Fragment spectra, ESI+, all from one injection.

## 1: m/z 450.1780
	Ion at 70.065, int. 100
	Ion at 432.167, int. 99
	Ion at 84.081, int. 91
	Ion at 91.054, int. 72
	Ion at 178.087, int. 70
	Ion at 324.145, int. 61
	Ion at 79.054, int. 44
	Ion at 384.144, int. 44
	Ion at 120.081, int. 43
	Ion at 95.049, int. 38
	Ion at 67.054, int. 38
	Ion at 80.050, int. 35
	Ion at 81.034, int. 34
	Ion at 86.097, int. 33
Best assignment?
Precursor loses H2O to 432.167. Small ions: 120.081 C8H10N+, 95.049 C6H7O+, 91.054 C7H7+, 86.097 C5H12N+, 84.081 C5H10N+, 81.034 C5H5O+, 80.050 C5H6N+, 79.054 C6H7+, 70.065 C4H8N+, 67.054 C5H7+. Commonly read as 120.081 (phenylalanine immonium), 91.054 (benzyl or tropylium), 86.097 (leucine or isoleucine immonium), though other structures fit. Ranked ion formulas (unconfirmed): C22H28NO9+ (92% of fragment height). RT = 5.6 min Collision energy 53.

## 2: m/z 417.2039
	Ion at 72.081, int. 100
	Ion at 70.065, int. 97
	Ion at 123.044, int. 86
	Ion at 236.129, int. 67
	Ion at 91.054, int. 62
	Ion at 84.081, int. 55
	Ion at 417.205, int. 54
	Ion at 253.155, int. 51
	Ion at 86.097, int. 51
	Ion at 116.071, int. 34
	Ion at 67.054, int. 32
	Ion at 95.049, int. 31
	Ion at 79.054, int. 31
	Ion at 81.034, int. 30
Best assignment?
Small ions: 123.044 C7H7O2+, 116.071 C5H10NO2+, 95.049 C6H7O+, 91.054 C7H7+, 86.097 C5H12N+, 84.081 C5H10N+, 81.034 C5H5O+, 79.054 C6H7+, 72.081 C4H10N+, 70.065 C4H8N+, 67.054 C5H7+. Commonly read as 91.054 (benzyl or tropylium), 86.097 (leucine or isoleucine immonium), 84.081 (lysine or pipecolate immonium), though other structures fit. Ranked ion formulas (unconfirmed): C22H29N2O6+ (100% of fragment height). The spectrum may be mixed. RT = 5.6 min Collision energy 53.

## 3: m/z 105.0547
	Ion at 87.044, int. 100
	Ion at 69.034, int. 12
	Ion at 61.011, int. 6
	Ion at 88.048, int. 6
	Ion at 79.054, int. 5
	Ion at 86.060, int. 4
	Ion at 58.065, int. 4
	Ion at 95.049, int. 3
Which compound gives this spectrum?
C4H9O3+; most likely C4H8O3 as [M+H]+. No structure assigned. RT = 5.6 min Collision energy 53.
Ranked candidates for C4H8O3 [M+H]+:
  4-Hydroxybutyric acid, O=C(O)CCCO 11%
  not listed 89%
Annotated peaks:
  87.044 C4H7O2+
  69.034 C4H5O+

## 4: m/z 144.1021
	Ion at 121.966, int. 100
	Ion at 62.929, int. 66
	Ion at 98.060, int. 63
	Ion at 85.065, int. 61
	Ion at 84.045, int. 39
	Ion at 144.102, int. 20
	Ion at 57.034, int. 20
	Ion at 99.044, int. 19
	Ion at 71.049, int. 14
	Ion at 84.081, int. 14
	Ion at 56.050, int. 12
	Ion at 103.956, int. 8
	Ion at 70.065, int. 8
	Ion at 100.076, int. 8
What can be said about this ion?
The ion is C7H14NO2+. RT = 5.6 min Collision energy 53.
Annotated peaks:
  144.102 C7H14NO2+ precursor
  100.076 C5H10NO+
  99.044 C5H7O2+
  98.060 C5H8NO+
  85.065 C5H9O+
  84.081 C5H10N+
  84.045 C4H6NO+
  71.049 C4H7O+
  70.065 C4H8N+
  57.034 C3H5O+
  56.050 C3H6N+

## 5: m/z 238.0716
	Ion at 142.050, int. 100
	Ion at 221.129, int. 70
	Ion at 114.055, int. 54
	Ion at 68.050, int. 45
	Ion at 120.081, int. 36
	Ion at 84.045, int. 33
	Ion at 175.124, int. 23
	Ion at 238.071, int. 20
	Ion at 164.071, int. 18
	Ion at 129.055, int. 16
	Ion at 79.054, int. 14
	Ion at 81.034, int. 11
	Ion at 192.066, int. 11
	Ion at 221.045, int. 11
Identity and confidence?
[M+H]+ of C11H11NO5; a weak lead is O=C(CN1C(=O)CCC1C(=O)O)c1ccco1 or something close to it. Class: Carboxylic acids and derivatives. RT = 5.6 min Collision energy 53.
Ranked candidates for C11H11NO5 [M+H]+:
  O=C(CN1C(=O)CCC1C(=O)O)c1ccco1 35%
  C#CCC(C(=O)O)N1C(=O)C2CCC(O2)C1=O 4%
  N-(carboxycarbonyl)-phenylalanine, O=C(O)C(=O)NC(Cc1ccccc1)C(=O)O 3%
  not listed 58%
Annotated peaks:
  238.071 C11H12NO5+ precursor
  221.045 C11H9O5+
  192.066 C10H10NO3+
  164.071 C9H10NO2+
  142.050 C6H8NO3+
  129.055 C6H9O3+
  120.081 C8H10N+
  114.055 C5H8NO2+
  84.045 C4H6NO+
  81.034 C5H5O+
  79.054 C6H7+
  68.050 C4H6N+

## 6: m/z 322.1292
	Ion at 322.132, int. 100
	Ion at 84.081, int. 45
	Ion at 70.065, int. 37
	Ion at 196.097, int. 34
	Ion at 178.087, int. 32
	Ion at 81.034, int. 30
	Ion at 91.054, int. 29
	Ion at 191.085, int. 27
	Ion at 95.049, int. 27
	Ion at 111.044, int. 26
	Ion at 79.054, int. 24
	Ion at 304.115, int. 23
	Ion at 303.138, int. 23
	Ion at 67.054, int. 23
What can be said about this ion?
Ranked ion formulas (unconfirmed): C16H20NO6+ (86% of fragment height). The first would be C16H19NO6 as [M+H]+. Assuming C16H20NO6+: fragments: 196.097 C10H14NO3+, 191.085 C15H11+, 178.087 C10H12NO2+, 111.044 C6H7O2+, 95.049 C6H7O+, 91.054 C7H7+, 84.081 C5H10N+, 81.034 C5H5O+, 79.054 C6H7+, 70.065 C4H8N+, 67.054 C5H7+. The spectrum may be mixed. RT = 5.6 min Collision energy 53.

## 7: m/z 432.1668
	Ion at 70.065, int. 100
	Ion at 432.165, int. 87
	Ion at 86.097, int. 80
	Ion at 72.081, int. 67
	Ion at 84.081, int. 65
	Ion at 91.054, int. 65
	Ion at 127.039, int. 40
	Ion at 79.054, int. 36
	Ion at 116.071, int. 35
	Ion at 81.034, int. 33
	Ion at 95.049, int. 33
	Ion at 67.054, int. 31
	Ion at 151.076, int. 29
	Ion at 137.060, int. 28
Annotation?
Small ions: 151.076 C9H11O2+, 127.039 C6H7O3+, 116.071 C5H10NO2+, 95.049 C6H7O+, 91.054 C7H7+, 86.097 C5H12N+, 84.081 C5H10N+, 81.034 C5H5O+, 79.054 C6H7+, 72.081 C4H10N+, 70.065 C4H8N+, 67.054 C5H7+. Commonly read as 91.054 (benzyl or tropylium), 86.097 (leucine or isoleucine immonium), 84.081 (lysine or pipecolate immonium), though other structures fit. The spectrum may be mixed. RT = 5.6 min Collision energy 53.

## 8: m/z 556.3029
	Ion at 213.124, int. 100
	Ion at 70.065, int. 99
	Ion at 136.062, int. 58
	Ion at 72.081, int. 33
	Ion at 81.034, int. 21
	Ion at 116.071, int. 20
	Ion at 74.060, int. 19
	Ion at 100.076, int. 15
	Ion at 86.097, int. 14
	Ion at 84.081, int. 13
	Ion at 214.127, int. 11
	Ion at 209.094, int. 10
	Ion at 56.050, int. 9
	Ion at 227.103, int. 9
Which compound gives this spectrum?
Small ions: 136.062 C5H6N5+, 116.071 C5H10NO2+, 100.076 C5H10NO+, 86.097 C5H12N+, 84.081 C5H10N+, 81.034 C5H5O+, 74.060 C3H8NO+, 72.081 C4H10N+, 70.065 C4H8N+, 56.050 C3H6N+. Commonly read as 136.062 (protonated adenine), 70.065 (proline immonium), though other structures fit. RT = 5.6 min Collision energy 53.

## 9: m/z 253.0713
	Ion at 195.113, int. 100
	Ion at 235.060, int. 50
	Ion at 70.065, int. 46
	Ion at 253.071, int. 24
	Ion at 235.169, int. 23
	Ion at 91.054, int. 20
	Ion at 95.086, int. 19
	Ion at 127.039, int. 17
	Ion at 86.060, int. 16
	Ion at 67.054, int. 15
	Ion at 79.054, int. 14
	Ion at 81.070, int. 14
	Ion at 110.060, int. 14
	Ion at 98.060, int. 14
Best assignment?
Precursor loses H2O to 235.060. Small ions: 127.039 C6H7O3+, 110.060 C6H8NO+, 98.060 C5H8NO+, 95.086 C7H11+, 91.054 C7H7+, 86.060 C4H8NO+, 81.070 C6H9+, 79.054 C6H7+, 70.065 C4H8N+, 67.054 C5H7+. Commonly read as 91.054 (benzyl or tropylium), 70.065 (proline immonium), though other structures fit. The spectrum may be mixed. RT = 5.7 min Collision energy 53.

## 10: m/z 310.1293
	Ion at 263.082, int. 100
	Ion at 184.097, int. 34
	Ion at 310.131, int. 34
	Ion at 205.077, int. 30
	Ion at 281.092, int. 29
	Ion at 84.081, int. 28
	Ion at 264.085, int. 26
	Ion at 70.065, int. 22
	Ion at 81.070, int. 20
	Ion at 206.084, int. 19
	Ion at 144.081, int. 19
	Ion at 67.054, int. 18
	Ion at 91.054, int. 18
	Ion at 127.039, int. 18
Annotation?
Small ions: 144.081 C10H10N+, 127.039 C6H7O3+, 91.054 C7H7+, 84.081 C5H10N+, 81.070 C6H9+, 70.065 C4H8N+, 67.054 C5H7+. Commonly read as 91.054 (benzyl or tropylium), 84.081 (lysine or pipecolate immonium), 70.065 (proline immonium), though other structures fit. The spectrum may be mixed. RT = 5.7 min Collision energy 53.

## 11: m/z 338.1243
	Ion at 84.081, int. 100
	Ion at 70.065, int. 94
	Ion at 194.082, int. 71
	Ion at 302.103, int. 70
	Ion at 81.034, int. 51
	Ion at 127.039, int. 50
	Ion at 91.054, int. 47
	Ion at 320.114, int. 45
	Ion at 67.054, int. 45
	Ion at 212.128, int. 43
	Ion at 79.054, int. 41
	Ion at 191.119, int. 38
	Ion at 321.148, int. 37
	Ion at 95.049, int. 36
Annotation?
Precursor loses H2O to 320.114, 2 H2O to 302.103. Ranked ion formulas (unconfirmed): C16H20NO7+ (87% of fragment height). The first would be C16H19NO7 as [M+H]+. Assuming C16H20NO7+: main product ions: 320.114 C16H18NO6+, 302.103 C16H16NO5+, 194.082 C10H12NO3+, 127.039 C6H7O3+, 95.049 C6H7O+, 91.054 C7H7+, 84.081 C5H10N+, 81.034 C5H5O+, 79.054 C6H7+, 70.065 C4H8N+, 67.054 C5H7+. The spectrum may be mixed. RT = 5.7 min Collision energy 53.

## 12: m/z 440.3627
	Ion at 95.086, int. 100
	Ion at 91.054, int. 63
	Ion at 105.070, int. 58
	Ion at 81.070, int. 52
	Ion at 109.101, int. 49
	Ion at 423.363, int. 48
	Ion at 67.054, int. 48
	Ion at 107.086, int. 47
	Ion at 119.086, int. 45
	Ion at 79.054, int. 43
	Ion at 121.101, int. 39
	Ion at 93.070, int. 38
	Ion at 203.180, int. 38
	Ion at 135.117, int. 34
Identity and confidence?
Small ions: 135.117 C10H15+, 121.101 C9H13+, 119.086 C9H11+, 109.101 C8H13+, 107.086 C8H11+, 105.070 C8H9+, 95.086 C7H11+, 93.070 C7H9+, 91.054 C7H7+, 81.070 C6H9+, 79.054 C6H7+, 67.054 C5H7+. Commonly read as 91.054 (benzyl or tropylium), though other structures fit. The spectrum may be mixed. RT = 5.7 min Collision energy 53.

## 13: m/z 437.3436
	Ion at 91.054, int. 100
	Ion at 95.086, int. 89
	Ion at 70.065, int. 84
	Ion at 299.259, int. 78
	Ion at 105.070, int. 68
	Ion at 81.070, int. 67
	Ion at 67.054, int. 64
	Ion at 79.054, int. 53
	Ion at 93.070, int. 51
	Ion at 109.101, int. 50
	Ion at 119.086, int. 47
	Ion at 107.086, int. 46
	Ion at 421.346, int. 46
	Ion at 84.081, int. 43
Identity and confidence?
Small ions: 119.086 C9H11+, 109.101 C8H13+, 107.086 C8H11+, 105.070 C8H9+, 95.086 C7H11+, 93.070 C7H9+, 91.054 C7H7+, 84.081 C5H10N+, 81.070 C6H9+, 79.054 C6H7+, 70.065 C4H8N+, 67.054 C5H7+. Commonly read as 91.054 (benzyl or tropylium), 84.081 (lysine or pipecolate immonium), 70.065 (proline immonium), though other structures fit. The spectrum may be mixed. RT = 5.8 min Collision energy 53.

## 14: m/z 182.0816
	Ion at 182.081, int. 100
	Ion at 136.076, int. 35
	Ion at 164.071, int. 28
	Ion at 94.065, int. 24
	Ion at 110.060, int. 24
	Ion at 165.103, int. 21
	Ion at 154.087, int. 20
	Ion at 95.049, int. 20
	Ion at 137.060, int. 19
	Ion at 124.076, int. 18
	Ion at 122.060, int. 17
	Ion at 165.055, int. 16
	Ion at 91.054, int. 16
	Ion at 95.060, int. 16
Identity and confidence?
C9H12NO3+; most likely C9H11NO3 as [M+H]+. No structure assigned. RT = 5.8 min Collision energy 53.
Ranked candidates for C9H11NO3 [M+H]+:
  Tyrosine, NC(Cc1ccc(O)cc1)C(=O)O 17%
  not listed 83%
Annotated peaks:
  182.081 C9H12NO3+ precursor
  165.055 C9H9O3+
  164.071 C9H10NO2+
  154.087 C8H12NO2+
  137.060 C8H9O2+
  136.076 C8H10NO+
  124.076 C7H10NO+
  122.060 C7H8NO+
  110.060 C6H8NO+
  95.049 C6H7O+
  94.065 C6H8N+
  91.054 C7H7+

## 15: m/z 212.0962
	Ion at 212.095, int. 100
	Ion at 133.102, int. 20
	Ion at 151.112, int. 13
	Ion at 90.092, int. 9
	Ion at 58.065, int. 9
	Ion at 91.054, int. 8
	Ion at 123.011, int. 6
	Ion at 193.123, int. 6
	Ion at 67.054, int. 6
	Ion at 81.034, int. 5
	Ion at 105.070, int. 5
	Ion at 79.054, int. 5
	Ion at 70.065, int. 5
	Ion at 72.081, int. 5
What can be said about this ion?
Small ions: 151.112 C10H15O+, 133.102 C10H13+, 105.070 C8H9+, 91.054 C7H7+, 90.092 C4H12NO+, 79.054 C6H7+, 72.081 C4H10N+, 70.065 C4H8N+, 67.054 C5H7+, 58.065 C3H8N+. Commonly read as 91.054 (benzyl or tropylium), 70.065 (proline immonium), though other structures fit. RT = 5.8 min Collision energy 53.

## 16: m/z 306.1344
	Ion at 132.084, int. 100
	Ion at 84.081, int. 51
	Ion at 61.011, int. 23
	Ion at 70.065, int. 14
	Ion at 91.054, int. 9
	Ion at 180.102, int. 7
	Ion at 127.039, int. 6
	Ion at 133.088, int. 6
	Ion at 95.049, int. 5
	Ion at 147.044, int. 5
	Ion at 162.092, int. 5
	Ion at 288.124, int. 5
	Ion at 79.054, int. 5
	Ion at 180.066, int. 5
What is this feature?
Small ions: 127.039 C6H7O3+, 95.049 C6H7O+, 91.054 C7H7+, 84.081 C5H10N+, 70.065 C4H8N+. Commonly read as 84.081 (lysine or pipecolate immonium), though other structures fit. The spectrum may be mixed. RT = 5.8 min Collision energy 53.

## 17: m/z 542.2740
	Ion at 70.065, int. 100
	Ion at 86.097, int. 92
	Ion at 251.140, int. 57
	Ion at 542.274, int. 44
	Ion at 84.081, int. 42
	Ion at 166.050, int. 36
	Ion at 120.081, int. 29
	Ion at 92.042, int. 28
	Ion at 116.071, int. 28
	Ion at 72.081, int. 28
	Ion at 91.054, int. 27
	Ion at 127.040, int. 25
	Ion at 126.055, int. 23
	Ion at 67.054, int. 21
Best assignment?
Small ions: 127.040 C6H7O3+, 126.055 C6H8NO2+, 120.081 C8H10N+, 116.071 C5H10NO2+, 91.054 C7H7+, 86.097 C5H12N+, 84.081 C5H10N+, 72.081 C4H10N+, 70.065 C4H8N+, 67.054 C5H7+. Commonly read as 120.081 (phenylalanine immonium), 91.054 (benzyl or tropylium), 84.081 (lysine or pipecolate immonium), though other structures fit. RT = 5.9 min Collision energy 53.

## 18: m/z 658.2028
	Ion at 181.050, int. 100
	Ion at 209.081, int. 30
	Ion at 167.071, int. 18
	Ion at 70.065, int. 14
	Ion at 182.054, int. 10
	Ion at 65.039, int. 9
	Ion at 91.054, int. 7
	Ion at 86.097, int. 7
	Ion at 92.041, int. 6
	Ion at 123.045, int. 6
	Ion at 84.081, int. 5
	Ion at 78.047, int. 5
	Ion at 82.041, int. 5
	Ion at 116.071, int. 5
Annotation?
Small ions: 167.071 C9H11O3+, 123.045 C7H7O2+, 91.054 C7H7+, 86.097 C5H12N+, 84.081 C5H10N+, 70.065 C4H8N+, 65.039 C5H5+. RT = 5.9 min Collision energy 53.

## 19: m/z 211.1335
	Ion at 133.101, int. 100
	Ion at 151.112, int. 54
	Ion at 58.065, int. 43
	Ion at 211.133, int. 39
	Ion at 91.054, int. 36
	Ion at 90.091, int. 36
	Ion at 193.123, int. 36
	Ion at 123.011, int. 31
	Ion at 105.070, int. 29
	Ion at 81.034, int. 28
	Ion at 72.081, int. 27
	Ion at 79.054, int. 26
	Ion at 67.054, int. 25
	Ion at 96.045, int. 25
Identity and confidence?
Precursor loses H2O to 193.123, C2H4O2 to 151.112. Small ions: 151.112 C10H15O+, 133.101 C10H13+, 105.070 C8H9+, 91.054 C7H7+, 90.091 C4H12NO+, 81.034 C5H5O+, 79.054 C6H7+, 72.081 C4H10N+, 67.054 C5H7+, 58.065 C3H8N+. Commonly read as 91.054 (benzyl or tropylium), though other structures fit. RT = 5.9 min Collision energy 53.

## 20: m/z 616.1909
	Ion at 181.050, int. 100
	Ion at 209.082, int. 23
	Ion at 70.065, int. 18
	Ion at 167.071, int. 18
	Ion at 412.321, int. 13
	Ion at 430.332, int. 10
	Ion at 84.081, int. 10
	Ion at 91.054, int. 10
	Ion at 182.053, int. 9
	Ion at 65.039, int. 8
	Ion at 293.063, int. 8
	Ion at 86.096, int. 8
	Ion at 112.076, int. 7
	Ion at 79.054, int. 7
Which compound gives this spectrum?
Small ions: 167.071 C9H11O3+, 112.076 C6H10NO+, 91.054 C7H7+, 86.096 C5H12N+, 84.081 C5H10N+, 79.054 C6H7+, 70.065 C4H8N+, 65.039 C5H5+. Commonly read as 70.065 (proline immonium), though other structures fit. The spectrum may be mixed. RT = 5.9 min Collision energy 53.

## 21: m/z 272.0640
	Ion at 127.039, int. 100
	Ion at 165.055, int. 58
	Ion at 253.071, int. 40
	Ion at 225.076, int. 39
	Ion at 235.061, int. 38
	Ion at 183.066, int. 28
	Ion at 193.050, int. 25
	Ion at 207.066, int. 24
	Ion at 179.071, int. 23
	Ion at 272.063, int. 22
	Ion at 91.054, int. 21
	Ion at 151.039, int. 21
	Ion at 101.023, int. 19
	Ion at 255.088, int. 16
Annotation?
Small ions: 127.039 C6H7O3+, 101.023 C4H5O3+, 91.054 C7H7+. Commonly read as 91.054 (benzyl or tropylium), though other structures fit. The spectrum may be mixed. RT = 6.0 min Collision energy 53.

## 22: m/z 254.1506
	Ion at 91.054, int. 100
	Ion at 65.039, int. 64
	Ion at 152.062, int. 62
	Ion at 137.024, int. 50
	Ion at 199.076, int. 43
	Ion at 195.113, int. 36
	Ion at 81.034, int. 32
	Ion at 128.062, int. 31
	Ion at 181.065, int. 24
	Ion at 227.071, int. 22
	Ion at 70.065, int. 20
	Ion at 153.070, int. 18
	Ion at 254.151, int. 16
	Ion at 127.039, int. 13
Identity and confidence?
Small ions: 127.039 C6H7O3+, 91.054 C7H7+, 81.034 C5H5O+, 70.065 C4H8N+, 65.039 C5H5+. Commonly read as 91.054 (benzyl or tropylium), 70.065 (proline immonium), though other structures fit. Ranked ion formulas (unconfirmed): C12H20N3O3+ (63% of fragment height). The spectrum may be mixed. RT = 6.0 min Collision energy 53.

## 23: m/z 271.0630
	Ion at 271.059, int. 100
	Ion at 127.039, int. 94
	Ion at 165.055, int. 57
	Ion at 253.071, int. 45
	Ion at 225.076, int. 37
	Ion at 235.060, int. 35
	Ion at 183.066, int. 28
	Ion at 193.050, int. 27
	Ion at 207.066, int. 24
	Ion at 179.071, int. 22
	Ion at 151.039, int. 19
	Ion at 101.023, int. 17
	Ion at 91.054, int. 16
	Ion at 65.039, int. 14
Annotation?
Small ions: 127.039 C6H7O3+, 101.023 C4H5O3+, 91.054 C7H7+, 65.039 C5H5+. Commonly read as 91.054 (benzyl or tropylium), though other structures fit. The spectrum may be mixed. RT = 6.0 min Collision energy 53.

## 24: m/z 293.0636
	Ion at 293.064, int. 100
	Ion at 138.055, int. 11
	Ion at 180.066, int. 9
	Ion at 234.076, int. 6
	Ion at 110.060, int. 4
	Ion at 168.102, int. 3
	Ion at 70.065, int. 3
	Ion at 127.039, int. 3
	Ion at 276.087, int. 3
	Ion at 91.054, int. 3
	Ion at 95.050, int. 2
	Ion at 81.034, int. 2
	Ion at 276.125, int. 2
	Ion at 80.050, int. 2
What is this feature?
Small ions: 138.055 C7H8NO2+, 127.039 C6H7O3+, 110.060 C6H8NO+, 95.050 C6H7O+, 91.054 C7H7+, 81.034 C5H5O+, 80.050 C5H6N+, 70.065 C4H8N+. Commonly read as 91.054 (benzyl or tropylium), 70.065 (proline immonium), though other structures fit. RT = 6.0 min Collision energy 53.

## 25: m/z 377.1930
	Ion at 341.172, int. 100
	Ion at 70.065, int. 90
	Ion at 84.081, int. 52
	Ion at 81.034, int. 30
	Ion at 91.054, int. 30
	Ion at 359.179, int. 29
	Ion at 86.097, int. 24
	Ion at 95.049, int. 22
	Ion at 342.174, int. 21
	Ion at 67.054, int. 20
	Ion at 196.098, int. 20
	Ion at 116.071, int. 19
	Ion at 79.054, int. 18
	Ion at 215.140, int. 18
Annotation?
Precursor loses 2 H2O to 341.172, C6H10O5 to 215.140. Ranked ion formulas (unconfirmed): C16H29N2O8+ (90% of fragment height). The first would be C16H28N2O8 as [M+H]+. Assuming C16H29N2O8+: peaks explained: 341.172 C16H25N2O6+, 215.140 C10H19N2O3+, 196.098 C10H14NO3+, 116.071 C5H10NO2+, 95.049 C6H7O+, 91.054 C7H7+, 86.097 C5H12N+, 84.081 C5H10N+, 81.034 C5H5O+, 79.054 C6H7+, 70.065 C4H8N+, 67.054 C5H7+. RT = 6.0 min Collision energy 53.

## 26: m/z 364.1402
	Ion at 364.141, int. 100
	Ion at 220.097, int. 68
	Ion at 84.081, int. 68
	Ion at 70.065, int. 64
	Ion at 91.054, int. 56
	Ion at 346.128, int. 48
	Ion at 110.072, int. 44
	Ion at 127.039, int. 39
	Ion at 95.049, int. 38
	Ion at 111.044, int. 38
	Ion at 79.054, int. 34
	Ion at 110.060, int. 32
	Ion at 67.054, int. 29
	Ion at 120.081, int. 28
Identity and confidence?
Small ions: 127.039 C6H7O3+, 120.081 C8H10N+, 111.044 C6H7O2+, 110.072 C5H8N3+, 110.060 C6H8NO+, 95.049 C6H7O+, 91.054 C7H7+, 84.081 C5H10N+, 79.054 C6H7+, 70.065 C4H8N+, 67.054 C5H7+. Commonly read as 120.081 (phenylalanine immonium), 110.072 (histidine immonium), 91.054 (benzyl or tropylium), though other structures fit. The spectrum may be mixed. RT = 6.0 min Collision energy 53.

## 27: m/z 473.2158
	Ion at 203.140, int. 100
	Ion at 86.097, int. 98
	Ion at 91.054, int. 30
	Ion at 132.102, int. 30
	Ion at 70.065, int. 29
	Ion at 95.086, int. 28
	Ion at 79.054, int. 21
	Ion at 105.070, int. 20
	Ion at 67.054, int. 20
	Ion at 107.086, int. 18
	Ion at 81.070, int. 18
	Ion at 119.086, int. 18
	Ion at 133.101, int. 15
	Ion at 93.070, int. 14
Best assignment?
Small ions: 133.101 C10H13+, 132.102 C6H14NO2+, 119.086 C9H11+, 107.086 C8H11+, 105.070 C8H9+, 95.086 C7H11+, 93.070 C7H9+, 91.054 C7H7+, 86.097 C5H12N+, 81.070 C6H9+, 79.054 C6H7+, 70.065 C4H8N+, 67.054 C5H7+. Commonly read as 91.054 (benzyl or tropylium), 86.097 (leucine or isoleucine immonium), 70.065 (proline immonium), though other structures fit. The spectrum may be mixed. RT = 6.0 min Collision energy 53.

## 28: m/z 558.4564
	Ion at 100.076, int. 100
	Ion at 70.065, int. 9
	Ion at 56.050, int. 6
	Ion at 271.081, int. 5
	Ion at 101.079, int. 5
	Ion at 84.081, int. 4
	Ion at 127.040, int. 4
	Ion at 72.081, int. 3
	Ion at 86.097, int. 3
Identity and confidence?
Ranked ion formulas (unconfirmed): C32H64NO4S+ (77% of fragment height). Assuming C32H64NO4S+: peaks explained: 127.040 C6H7O3+, 100.076 C5H10NO+, 84.081 C5H10N+, 70.065 C4H8N+, 56.050 C3H6N+. RT = 6.0 min Collision energy 53.

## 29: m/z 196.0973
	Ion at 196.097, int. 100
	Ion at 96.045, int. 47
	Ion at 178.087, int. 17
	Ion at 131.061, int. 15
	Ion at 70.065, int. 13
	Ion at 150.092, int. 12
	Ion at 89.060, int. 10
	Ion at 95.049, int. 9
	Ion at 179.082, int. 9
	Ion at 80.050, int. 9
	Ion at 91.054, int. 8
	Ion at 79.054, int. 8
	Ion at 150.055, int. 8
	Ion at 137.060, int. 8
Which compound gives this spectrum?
Ion formula probably C10H14NO3+. This spectrum alone may not be enough to confirm it. RT = 6.1 min Collision energy 53.
Annotated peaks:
  196.097 C10H14NO3+ precursor
  178.087 C10H12NO2+
  150.092 C9H12NO+
  150.055 C8H8NO2+
  137.060 C8H9O2+
  96.045 C5H6NO+
  95.049 C6H7O+
  91.054 C7H7+
  89.060 C4H9O2+
  80.050 C5H6N+
  79.054 C6H7+
  70.065 C4H8N+

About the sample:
Species named by the depositors: Mus musculus
Acquired on: Thermo Q Exactive Orbitrap
This injection: chromatography: HILIC; Merck SeQuant ZIC-pHILIC (150 x 2.1mm,5um); material: Feces
Project: Human to mouse microbiota transfer model demonstrates disease-modifying effects of the short-chain fatty acid biotherapy modified microbiota
